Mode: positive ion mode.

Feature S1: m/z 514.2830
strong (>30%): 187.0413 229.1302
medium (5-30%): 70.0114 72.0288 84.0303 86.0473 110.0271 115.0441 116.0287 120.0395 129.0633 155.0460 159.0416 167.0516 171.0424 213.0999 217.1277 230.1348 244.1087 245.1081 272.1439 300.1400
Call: No confident formula. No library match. Retention 2.8 min.

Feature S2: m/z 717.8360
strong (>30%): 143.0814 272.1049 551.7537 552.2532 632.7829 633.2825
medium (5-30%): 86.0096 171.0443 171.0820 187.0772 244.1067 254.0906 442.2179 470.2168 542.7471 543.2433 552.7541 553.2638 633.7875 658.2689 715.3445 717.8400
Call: No confident formula. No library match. Retention 2.4 min.

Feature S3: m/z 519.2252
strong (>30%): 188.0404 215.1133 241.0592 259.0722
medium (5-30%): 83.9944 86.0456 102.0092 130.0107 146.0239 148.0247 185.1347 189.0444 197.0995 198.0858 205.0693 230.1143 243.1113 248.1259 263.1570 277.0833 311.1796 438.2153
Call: Formula candidates: C26H30F3N4O4+, score 0.19. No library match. Retention 0.8 min.

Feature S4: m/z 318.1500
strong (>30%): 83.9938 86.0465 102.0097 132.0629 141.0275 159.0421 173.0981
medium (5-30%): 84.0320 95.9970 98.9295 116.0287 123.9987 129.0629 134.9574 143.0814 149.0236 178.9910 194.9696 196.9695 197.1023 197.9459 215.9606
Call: No confident formula. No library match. Retention 0.7 min.

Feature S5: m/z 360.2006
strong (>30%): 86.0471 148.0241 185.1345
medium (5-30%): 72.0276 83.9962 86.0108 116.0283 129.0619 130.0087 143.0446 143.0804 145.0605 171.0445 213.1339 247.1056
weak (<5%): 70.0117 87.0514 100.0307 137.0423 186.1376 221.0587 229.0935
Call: No confident formula. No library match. Retention 0.7 min.

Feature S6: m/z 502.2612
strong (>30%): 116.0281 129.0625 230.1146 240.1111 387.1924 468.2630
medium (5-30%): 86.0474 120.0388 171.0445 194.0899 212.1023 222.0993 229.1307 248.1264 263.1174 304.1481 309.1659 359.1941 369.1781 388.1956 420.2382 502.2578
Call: No confident formula. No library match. Retention 2.7 min.

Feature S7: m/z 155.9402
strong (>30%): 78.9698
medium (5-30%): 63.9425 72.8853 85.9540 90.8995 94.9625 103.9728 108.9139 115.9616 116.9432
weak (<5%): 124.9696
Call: Reads as inorganic or metal-containing ion. Confidence 0.80. Retention 4.6 min.

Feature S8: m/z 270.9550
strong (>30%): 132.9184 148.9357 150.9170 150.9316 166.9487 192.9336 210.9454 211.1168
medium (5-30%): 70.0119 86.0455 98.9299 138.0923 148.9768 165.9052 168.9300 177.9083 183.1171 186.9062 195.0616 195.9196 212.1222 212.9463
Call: Reads as inorganic or metal-containing ion. Confidence 0.80. Retention 1.2 min.

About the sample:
Species: Bacteroides vulgatus
Mass spectrometer: impact HD
Study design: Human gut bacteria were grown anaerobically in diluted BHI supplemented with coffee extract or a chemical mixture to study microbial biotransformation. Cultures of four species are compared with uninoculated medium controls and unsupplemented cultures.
Extract: 50% methanol-water
Treatment: no supplement (control)
Setting: anaerobic
Strain: ATCC 8482
Medium: diluted BHI
Time: 48 h
Title: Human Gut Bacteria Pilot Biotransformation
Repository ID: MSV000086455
